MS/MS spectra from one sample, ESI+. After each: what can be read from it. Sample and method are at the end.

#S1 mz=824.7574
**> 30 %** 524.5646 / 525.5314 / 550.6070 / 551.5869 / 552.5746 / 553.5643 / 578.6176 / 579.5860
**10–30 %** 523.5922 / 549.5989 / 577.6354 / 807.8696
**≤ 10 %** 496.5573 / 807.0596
Best ion formula, uncertain: C51H100NO6+. What was isolated is the M+2 isotope of that ion. Eluted at 71.4 min.

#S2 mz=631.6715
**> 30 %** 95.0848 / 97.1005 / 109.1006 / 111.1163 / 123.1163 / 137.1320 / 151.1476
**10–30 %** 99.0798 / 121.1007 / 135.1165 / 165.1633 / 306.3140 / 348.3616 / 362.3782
Best ion formula, uncertain: C44H87O+. Estimated probability 0.59. Eluted at 71.4 min.
Peak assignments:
95.0848 C7H11+
97.1005 C7H13+
99.0798 C6H11O+
109.1006 C8H13+
111.1163 C8H15+
121.1007 C9H13+
123.1163 C9H15+
135.1165 C10H15+
137.1320 C10H17+
151.1476 C11H19+
165.1633 C12H21+

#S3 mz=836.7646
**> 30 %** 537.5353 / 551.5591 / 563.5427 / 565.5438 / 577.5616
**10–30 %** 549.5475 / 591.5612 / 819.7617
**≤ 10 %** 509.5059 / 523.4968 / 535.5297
Composition C52H102NO6+; not identified further. This scan alone may not settle the call. Eluted at 71.7 min.

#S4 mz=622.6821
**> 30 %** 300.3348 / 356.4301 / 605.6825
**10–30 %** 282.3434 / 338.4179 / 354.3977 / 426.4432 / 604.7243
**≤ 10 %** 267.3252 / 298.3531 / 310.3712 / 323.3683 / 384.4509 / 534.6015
Best ion formula, uncertain: C42H88NO+. Eluted at 71.2 min.

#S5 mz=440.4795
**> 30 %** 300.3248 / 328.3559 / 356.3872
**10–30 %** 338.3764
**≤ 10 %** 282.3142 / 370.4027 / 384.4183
Best ion formula, uncertain: C29H62NO+. This spectrum alone may not be enough to confirm it. Estimated probability 0.58. Eluted at 70.7 min.
Peak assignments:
282.3142 C19H40N+ (C10H22O lost)
300.3248 C19H42NO+ (C10H20 lost)
328.3559 C21H46NO+ (C8H16 lost)
338.3764 C23H48N+ (C6H14O lost)
356.3872 C23H50NO+ (C6H12 lost)
370.4027 C24H52NO+ (C5H10 lost)
384.4183 C25H54NO+ (C4H8 lost)

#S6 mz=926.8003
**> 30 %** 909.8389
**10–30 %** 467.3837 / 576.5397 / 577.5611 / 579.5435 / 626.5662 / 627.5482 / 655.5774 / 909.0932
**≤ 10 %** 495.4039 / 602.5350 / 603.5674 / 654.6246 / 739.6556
Best ion formula, uncertain: C59H106NO6+. What was isolated is the M+2 isotope of that ion. Eluted at 71.1 min.

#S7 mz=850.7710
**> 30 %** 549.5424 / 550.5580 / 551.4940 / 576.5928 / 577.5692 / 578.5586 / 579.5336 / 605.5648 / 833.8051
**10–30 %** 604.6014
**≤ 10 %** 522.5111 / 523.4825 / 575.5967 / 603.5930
Composition C53H102NO6+; not identified further. What was isolated is the M+2 isotope of that ion. Eluted at 71.3 min.

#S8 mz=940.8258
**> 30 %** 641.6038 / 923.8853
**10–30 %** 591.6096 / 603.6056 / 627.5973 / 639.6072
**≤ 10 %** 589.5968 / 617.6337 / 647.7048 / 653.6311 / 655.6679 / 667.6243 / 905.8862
Best ion formula, uncertain: C60H110NO6+. Some main peaks are unassigned, so the spectrum may be mixed. Eluted at 72.1 min.

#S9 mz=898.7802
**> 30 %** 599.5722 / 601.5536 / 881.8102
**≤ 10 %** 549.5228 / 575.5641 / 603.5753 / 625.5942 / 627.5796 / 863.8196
Best ion formula, uncertain: C57H104NO6+. Some main peaks are unassigned, so the spectrum may be mixed. Eluted at 71.0 min.

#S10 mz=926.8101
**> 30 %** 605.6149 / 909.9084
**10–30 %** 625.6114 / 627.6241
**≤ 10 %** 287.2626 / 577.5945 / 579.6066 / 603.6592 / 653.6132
Best ion formula, uncertain: C59H108NO6+. Eluted at 72.2 min.

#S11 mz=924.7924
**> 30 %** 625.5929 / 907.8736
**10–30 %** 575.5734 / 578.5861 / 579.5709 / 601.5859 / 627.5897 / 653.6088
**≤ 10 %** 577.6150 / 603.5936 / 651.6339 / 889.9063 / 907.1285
Composition C59H106NO6+; not identified further. This scan alone may not settle the call. Eluted at 71.1 min.

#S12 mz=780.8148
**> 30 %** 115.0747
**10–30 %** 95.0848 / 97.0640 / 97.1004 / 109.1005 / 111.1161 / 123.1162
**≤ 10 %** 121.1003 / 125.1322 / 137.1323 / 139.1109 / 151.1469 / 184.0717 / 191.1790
By mass alone: 151.1469 C11H19+, 137.1323 C10H17+, 125.1322 C9H17+, 123.1162 C9H15+, 121.1003 C9H13+, 111.1161 C8H15+, 109.1005 C8H13+, 97.1004 C7H13+, 95.0848 C7H11+. Formula: undetermined. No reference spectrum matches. Eluted at 71.2 min.

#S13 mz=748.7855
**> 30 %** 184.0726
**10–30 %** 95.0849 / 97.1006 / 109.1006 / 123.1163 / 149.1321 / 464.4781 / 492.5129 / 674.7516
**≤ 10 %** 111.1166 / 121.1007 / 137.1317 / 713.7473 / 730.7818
By mass alone: 149.1321 C11H17+, 137.1317 C10H17+, 123.1163 C9H15+, 121.1007 C9H13+, 111.1166 C8H15+, 109.1006 C8H13+, 97.1006 C7H13+, 95.0849 C7H11+. Formula: undetermined. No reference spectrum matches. Eluted at 71.4 min.

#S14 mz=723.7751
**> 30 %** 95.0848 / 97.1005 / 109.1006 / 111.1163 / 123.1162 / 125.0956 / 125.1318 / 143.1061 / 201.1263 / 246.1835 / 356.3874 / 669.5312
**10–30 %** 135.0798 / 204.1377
By mass alone: 125.1318 C9H17+, 125.0956 C8H13O+, 123.1162 C9H15+, 111.1163 C8H15+, 109.1006 C8H13+, 97.1005 C7H13+, 95.0848 C7H11+. Formula: undetermined. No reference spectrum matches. Eluted at 70.7 min.

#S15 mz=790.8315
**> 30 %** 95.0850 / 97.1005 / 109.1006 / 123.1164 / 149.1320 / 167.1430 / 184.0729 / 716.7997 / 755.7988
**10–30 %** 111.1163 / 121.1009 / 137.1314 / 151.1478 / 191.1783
Neutral losses: H2O + NH3 to 755.7988. By mass alone: 167.1430 C11H19O+, 151.1478 C11H19+, 149.1320 C11H17+, 137.1314 C10H17+, 123.1164 C9H15+, 121.1009 C9H13+, 111.1163 C8H15+, 109.1006 C8H13+, 97.1005 C7H13+, 95.0850 C7H11+. Formula: undetermined. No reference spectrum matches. Eluted at 72.3 min.

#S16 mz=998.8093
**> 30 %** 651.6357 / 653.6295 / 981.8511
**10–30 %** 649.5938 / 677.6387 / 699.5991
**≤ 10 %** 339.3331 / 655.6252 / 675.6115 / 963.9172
Composition C65H108NO6+; not identified further. This scan alone may not settle the call. Eluted at 70.8 min.

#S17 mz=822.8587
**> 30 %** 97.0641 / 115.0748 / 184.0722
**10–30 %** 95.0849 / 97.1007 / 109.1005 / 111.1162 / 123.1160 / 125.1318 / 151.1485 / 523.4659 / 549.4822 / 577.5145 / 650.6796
By mass alone: 125.1318 C9H17+, 123.1160 C9H15+, 111.1162 C8H15+, 109.1005 C8H13+, 97.1007 C7H13+, 95.0849 C7H11+. Formula: undetermined. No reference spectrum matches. Eluted at 72.3 min.

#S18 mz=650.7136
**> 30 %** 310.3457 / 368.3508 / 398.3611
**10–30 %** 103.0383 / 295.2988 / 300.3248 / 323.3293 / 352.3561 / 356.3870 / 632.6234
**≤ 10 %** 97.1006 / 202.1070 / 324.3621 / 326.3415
Best ion formula, uncertain: C44H92NO+. This scan alone may not settle the call. Estimated probability 0.69. Eluted at 71.0 min.
Peak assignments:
97.1006 C7H13+
295.2988 C20H39O+
300.3248 C19H42NO+
310.3457 C21H44N+
323.3293 C22H43O+
324.3621 C22H46N+
326.3415 C21H44NO+
356.3870 C23H50NO+

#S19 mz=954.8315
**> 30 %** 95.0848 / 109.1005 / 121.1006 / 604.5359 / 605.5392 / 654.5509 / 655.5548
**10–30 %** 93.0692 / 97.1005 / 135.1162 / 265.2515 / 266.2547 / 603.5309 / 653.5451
Composition C61H110NO6+; not identified further. What was isolated is the M+2 isotope of that ion. Estimated probability 0.96. Eluted at 71.8 min.

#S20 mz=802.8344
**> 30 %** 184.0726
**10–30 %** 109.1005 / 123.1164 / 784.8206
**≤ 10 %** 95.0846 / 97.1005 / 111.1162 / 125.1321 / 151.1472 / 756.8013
By mass alone: 151.1472 C11H19+, 125.1321 C9H17+, 123.1164 C9H15+, 111.1162 C8H15+, 109.1005 C8H13+, 97.1005 C7H13+, 95.0846 C7H11+. Formula: undetermined. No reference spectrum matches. Eluted at 71.9 min.

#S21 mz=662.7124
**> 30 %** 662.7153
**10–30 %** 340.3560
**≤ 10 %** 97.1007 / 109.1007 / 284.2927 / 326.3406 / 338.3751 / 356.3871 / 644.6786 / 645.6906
Best ion formula, uncertain: C45H92NO+. Estimated probability 0.67. Eluted at 71.9 min.
Possible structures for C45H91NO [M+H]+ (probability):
CCCCCCCCCCCCCCCCCCCCCCCNC(=O)CCCCCCCCCCCCCCCCCCCCC (in silico) (0.17)
none of these (0.83)
Peak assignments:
97.1007 C7H13+
109.1007 C8H13+
284.2927 C18H38NO+
326.3406 C21H44NO+
338.3751 C23H48N+
340.3560 C22H46NO+
356.3871 C23H50NO+
645.6906 C45H89O+ (NH3 lost)
662.7153 C45H92NO+ precursor

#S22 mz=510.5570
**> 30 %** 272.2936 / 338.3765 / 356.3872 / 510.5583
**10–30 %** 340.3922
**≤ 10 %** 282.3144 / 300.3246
Likely formula C34H72NO ([M]+, ion C34H72NO+). Estimated probability 0.77. Eluted at 72.2 min.
Possible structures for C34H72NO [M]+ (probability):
CCCCCCCCCCCCCCCCC[N+](CCO)(CCCC)CCCCCCCCCCC (in silico) (0.14)
none of these (0.86)
Peak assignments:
272.2936 C17H38NO+
282.3144 C19H40N+
300.3246 C19H42NO+
338.3765 C23H48N+ (C11H24O lost)
340.3922 C23H50N+ (C11H22O lost)
356.3872 C23H50NO+ (C11H22 lost)
510.5583 C34H72NO+ precursor

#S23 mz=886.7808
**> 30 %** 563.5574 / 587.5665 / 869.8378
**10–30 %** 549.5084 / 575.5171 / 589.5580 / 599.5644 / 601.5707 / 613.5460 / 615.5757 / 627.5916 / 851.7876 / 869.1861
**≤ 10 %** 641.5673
Best ion formula, uncertain: C56H104NO6+. Eluted at 71.3 min.

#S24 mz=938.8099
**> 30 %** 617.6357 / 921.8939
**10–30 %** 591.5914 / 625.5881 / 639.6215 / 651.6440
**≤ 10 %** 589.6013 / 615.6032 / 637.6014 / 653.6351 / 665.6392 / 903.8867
Best ion formula, uncertain: C60H108NO6+. Eluted at 71.7 min.

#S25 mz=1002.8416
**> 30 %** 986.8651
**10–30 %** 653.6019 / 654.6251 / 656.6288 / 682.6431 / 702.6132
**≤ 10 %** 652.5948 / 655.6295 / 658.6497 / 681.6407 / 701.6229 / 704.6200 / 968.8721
Best ion formula, uncertain: C65H112NO6+. Some main peaks are unassigned, so the spectrum may be mixed. Eluted at 71.8 min.

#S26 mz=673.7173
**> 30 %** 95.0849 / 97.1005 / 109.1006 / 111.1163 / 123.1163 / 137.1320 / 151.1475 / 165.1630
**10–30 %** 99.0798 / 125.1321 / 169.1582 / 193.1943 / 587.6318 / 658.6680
By mass alone: 169.1582 C11H21O+, 165.1630 C12H21+, 151.1475 C11H19+, 137.1320 C10H17+, 125.1321 C9H17+, 123.1163 C9H15+, 111.1163 C8H15+, 109.1006 C8H13+, 97.1005 C7H13+, 95.0849 C7H11+. Formula candidates: C47H93O+ 0.49. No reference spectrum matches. Eluted at 72.3 min.

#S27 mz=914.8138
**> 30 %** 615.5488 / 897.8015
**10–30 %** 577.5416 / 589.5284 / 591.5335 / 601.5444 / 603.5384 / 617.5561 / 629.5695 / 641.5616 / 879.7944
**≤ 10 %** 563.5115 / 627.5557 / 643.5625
Best ion formula, uncertain: C58H108NO6+. This scan alone may not settle the call. Eluted at 72.0 min.

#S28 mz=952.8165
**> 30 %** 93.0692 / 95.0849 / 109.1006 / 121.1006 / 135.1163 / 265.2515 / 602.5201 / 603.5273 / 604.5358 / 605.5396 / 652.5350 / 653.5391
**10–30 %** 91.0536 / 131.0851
Composition C61H108NO6+; not identified further. What was isolated is the M+2 isotope of that ion. Estimated probability 0.98. Eluted at 71.3 min.

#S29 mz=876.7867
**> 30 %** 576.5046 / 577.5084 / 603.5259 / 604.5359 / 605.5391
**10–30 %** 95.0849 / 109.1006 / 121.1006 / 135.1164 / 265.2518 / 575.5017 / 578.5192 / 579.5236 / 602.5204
By mass alone: 135.1164 C10H15+, 121.1006 C9H13+, 109.1006 C8H13+, 95.0849 C7H11+. Formula: undetermined. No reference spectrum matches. Eluted at 71.4 min.

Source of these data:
Sample origin: Homo sapiens
Acquired on: LTQ Orbitrap Velos
Method: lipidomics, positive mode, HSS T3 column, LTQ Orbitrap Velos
Time: 36 h
Material: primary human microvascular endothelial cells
Extract: MPLEx chloroform phase (lipids)
Treatment: icMERS-CoV infection
Data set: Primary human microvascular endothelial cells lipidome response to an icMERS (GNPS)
